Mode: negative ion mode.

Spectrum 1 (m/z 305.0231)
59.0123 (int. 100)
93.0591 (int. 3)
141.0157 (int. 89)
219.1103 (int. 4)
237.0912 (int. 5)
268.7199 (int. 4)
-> Reads as salt cluster ion (C8H12O8Na3-). RT 0.4 min. CE 32.5.

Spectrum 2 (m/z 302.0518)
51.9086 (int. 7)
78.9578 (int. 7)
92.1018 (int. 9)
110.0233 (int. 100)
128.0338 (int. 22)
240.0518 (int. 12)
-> Ion formula probably C11H12NO9-. This ion alone may not settle the call. RT 0.3 min. CE 32.5.

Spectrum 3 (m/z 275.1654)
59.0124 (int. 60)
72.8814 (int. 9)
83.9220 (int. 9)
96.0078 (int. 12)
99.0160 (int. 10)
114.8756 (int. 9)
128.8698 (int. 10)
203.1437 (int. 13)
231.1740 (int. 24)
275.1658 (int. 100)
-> Composition C17H23O3-; not identified further. This scan alone may not settle the call. RT 1.4 min. CE 32.5.

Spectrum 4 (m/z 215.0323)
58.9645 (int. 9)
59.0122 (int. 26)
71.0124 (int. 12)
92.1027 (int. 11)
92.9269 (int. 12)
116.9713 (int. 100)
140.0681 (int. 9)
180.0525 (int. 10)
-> Likely inorganic or metal-containing ion. This scan alone may not settle the call. RT 0.4 min. CE 32.5.

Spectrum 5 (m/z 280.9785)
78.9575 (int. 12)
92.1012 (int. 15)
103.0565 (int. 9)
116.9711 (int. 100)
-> Likely inorganic or metal-containing ion. RT 0.4 min. CE 32.5.

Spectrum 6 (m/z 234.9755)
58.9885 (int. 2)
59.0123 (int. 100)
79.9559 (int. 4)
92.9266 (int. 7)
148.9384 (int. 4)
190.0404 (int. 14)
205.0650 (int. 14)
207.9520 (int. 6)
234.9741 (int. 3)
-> Likely inorganic or metal-containing ion. This scan alone may not settle the call. The spectrum may be mixed. RT 0.5 min. CE 32.5.

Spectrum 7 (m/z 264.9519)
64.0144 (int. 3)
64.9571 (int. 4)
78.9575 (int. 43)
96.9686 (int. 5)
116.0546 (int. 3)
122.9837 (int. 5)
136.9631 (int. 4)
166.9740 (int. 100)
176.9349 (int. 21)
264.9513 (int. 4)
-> [M-H]- of C3H8O10P2, probably 2,3-Bisphosphoglyceric acid, O=C(O)C(COP(=O)(O)O)OP(=O)(O)O. Likely class: Organooxygen compounds. RT 0.5 min. CE 32.5.
Fragment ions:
96.9686 = H2O4P- dihydrogen phosphate
166.9740 = C3H4O6P- loss of H3PO4
176.9349 = H3O7P2- loss of C3H4O3
264.9513 = C3H7O10P2- (precursor)
Chance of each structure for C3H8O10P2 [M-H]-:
0.81 2,3-Bisphosphoglyceric acid, O=C(O)C(COP(=O)(O)O)OP(=O)(O)O
0.03 O=C(O)C(CO)OP(=O)(O)OP(=O)(O)O
0.16 not listed

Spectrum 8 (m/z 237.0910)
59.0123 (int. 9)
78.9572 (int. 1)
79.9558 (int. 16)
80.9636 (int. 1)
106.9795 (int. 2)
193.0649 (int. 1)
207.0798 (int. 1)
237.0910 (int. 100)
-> [M-H]- of C8H18N2O4S, probably 4-(2-Hydroxyethyl)-1-piperazineethanesulfonic acid, O=S(=O)(O)CCN1CCN(CCO)CC1. RT 0.6 min. CE 32.5.

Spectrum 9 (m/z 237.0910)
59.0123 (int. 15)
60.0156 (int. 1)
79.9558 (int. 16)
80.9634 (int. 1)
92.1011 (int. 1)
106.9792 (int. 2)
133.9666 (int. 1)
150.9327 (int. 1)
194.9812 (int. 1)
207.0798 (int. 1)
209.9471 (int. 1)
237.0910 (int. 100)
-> [M-H]- of C8H18N2O4S, probably 4-(2-Hydroxyethyl)-1-piperazineethanesulfonic acid, O=S(=O)(O)CCN1CCN(CCO)CC1. RT 0.8 min. CE 32.5.

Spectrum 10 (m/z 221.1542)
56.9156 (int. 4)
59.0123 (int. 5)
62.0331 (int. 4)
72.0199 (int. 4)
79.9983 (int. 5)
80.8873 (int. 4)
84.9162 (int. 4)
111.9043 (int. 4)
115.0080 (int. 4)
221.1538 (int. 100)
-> Ion formula probably C14H21O2-. Possibly formed in the source. RT 1.1 min. CE 32.5.

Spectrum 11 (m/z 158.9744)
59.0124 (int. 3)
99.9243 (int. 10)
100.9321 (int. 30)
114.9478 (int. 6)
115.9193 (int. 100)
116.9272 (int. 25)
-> Likely inorganic or metal-containing ion. RT 1.4 min. CE 32.5.

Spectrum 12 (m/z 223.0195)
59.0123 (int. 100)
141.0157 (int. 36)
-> Reads as salt cluster ion (C6H9O6Na2-). RT 0.4 min. CE 32.5.

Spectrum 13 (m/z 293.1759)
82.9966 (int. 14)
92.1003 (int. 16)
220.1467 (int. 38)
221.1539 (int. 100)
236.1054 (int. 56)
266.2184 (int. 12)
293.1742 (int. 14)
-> Tentatively CC(C)(C)C1=CC(O)(CCC(=O)O)C=C(C(C)(C)C)C1=O or a related isomer (C17H26O4, [M-H]-). RT 1.2 min. CE 32.5.
Fragment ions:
220.1467 = C14H20O2-•
221.1539 = C14H21O2- loss of C3H4O2
236.1054 = C13H16O4-•
293.1742 = C17H25O4- (precursor)
Chance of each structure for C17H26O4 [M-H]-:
0.48 CC(C)(C)C1=CC(O)(CCC(=O)O)C=C(C(C)(C)C)C1=O
0.10 2-(3,5-ditert-butyl-4-hydroxyphenoxy)propanoic acid, CC(Oc1cc(C(C)(C)C)c(O)c(C(C)(C)C)c1)C(=O)O
0.42 not listed

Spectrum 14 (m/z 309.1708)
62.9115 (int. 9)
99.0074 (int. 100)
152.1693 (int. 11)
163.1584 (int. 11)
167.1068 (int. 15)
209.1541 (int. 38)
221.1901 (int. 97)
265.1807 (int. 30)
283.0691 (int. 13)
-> Composition C17H25O5-; not identified further. RT 0.6 min. CE 32.5.
Fragment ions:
167.1068 = C10H15O2- loss of C7H10O3
209.1541 = C13H21O2- loss of C4H4O3
221.1901 = C15H25O- loss of C2O4
265.1807 = C16H25O3- loss of CO2

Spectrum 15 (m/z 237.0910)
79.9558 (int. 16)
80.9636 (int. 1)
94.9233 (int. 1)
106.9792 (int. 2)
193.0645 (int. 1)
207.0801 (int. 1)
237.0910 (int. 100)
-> Composition C8H17N2O4S-; not identified further. This scan alone may not settle the call. RT 0.4 min. CE 32.5.

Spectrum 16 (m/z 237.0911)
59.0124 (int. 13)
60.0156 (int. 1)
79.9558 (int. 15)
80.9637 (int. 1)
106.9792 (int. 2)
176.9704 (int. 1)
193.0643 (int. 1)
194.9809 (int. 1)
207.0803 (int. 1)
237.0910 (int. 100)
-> [M-H]- of C8H18N2O4S, probably 4-(2-Hydroxyethyl)-1-piperazineethanesulfonic acid, O=S(=O)(O)CCN1CCN(CCO)CC1. RT 0.9 min. CE 32.5.

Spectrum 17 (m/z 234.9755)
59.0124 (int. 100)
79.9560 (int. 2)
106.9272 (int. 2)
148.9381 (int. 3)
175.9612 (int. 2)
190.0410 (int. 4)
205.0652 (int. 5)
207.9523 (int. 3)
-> Likely inorganic or metal-containing ion. This scan alone may not settle the call. RT 0.6 min. CE 32.5.

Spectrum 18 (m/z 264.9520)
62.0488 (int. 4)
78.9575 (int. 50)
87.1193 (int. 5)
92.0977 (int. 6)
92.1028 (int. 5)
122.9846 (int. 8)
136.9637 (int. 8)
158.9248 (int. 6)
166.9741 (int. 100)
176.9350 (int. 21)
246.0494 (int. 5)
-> [M-H]- of C3H8O10P2, probably 2,3-Bisphosphoglyceric acid, O=C(O)C(COP(=O)(O)O)OP(=O)(O)O. Likely class: Organooxygen compounds. RT 0.6 min. CE 32.5.
Fragment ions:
122.9846 = C2H4O4P- loss of CH3O6P
136.9637 = C2H2O5P- loss of CH5O5P
158.9248 = HO6P2- loss of C3H6O4
166.9741 = C3H4O6P- loss of H3PO4
176.9350 = H3O7P2- loss of C3H4O3
Chance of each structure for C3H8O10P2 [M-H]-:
0.80 2,3-Bisphosphoglyceric acid, O=C(O)C(COP(=O)(O)O)OP(=O)(O)O
0.03 O=C(O)C(CO)OP(=O)(O)OP(=O)(O)O
0.17 not listed

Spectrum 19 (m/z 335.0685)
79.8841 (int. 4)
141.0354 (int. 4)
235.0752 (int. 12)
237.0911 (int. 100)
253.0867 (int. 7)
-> Mass differences fit H3PO4 to 237.0911. Formula candidates: C16H16O6P-, score 0.78. The first would be C16H17O6P as [M-H]-. If C16H16O6P-: peaks explained: 253.0867 C16H13O3-, 237.0911 C16H13O2-, 235.0752 C16H11O2-. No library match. RT 0.4 min. CE 32.5.

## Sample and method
Organism or sample type: Homo sapiens
Mass spectrometer: Thermo Q Exactive Orbitrap
Sample: method: lipidomics, negative mode; material: cultured CD34+-derived reticulocytes; extract: MeOH:MeCN:H2O (5:3:2)
Project: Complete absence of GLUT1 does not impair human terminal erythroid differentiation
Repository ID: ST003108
